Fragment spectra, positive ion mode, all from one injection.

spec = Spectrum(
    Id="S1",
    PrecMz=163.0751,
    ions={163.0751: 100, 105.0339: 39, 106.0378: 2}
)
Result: Ion formula C10H11O2+; adduct and structure open. It comes off at 6.1 min.
Assigned peaks: 105.0339 = C7H5O+ (loss of C3H6O); 163.0751 = precursor
Candidates, with the chance of each: Allyl benzoate, C=CCOC(=O)c1ccccc1 as [M+H]+, p=38%; Benzoylacetone, CC(=O)CC(=O)c1ccccc1 as [M+H]+, p=11%; 3-hydroxypropyl benzoate, O=C(OCCCO)c1ccccc1 as [M+H-H2O]+, p=6%; none of these, p=45%

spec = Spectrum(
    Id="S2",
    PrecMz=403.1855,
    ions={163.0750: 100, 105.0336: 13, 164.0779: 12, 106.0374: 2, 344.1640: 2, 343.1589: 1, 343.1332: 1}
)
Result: Best ion formula, uncertain: C21H27N2O6+. It comes off at 6.2 min.
Assigned peaks: 105.0336 = C7H5O+; 163.0750 = C10H11O2+

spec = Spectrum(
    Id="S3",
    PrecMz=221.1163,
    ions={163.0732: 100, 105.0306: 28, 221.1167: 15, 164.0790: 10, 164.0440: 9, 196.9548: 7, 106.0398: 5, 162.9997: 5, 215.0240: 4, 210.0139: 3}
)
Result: Ion formula C13H17O3+; adduct and structure open. A better scan would help confirm this. Some main peaks are unassigned, so the spectrum may be mixed. It comes off at 6.2 min.

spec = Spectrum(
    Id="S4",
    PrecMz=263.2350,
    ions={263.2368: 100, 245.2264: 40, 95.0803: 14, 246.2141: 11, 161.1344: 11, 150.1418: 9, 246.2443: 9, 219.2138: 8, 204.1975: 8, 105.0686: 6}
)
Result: Ion formula C18H31O+; adduct and structure open. It comes off at 6.2 min.

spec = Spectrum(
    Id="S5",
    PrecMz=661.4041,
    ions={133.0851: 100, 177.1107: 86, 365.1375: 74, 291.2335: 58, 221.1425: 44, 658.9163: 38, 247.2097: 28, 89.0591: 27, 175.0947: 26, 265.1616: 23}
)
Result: Low-mass fragments fit 89.0591 C4H9O2+. It comes off at 6.3 min.

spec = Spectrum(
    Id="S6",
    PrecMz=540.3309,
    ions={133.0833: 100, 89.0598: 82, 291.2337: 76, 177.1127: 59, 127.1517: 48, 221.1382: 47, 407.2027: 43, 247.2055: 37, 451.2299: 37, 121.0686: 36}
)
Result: Low-mass fragments fit 89.0598 C4H9O2+. It comes off at 6.3 min.

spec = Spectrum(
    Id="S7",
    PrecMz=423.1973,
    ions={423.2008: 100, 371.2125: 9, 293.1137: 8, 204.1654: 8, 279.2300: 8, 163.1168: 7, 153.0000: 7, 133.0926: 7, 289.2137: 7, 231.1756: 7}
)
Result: Best ion formula, uncertain: C20H32NaO8+. This ion alone may not settle the call. It comes off at 6.3 min.

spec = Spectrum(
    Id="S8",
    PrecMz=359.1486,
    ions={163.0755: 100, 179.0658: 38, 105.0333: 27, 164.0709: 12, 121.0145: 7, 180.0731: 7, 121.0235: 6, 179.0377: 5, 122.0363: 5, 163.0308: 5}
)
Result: C20H23O6+; most likely C20H22O6 as [M+H]+. No structure assigned. A better scan would help confirm this. It comes off at 6.3 min.
Assigned peaks: 105.0333 = C7H5O+; 121.0145 = C3H5O5+; 163.0755 = C10H11O2+

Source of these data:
Sample origin: Homo sapiens
Mass spectrometer: maXis
Extract: 80% methanol
Treatment: decomposition of donor body outdoors
Material: skin swab
Clinical group: deceased
Method: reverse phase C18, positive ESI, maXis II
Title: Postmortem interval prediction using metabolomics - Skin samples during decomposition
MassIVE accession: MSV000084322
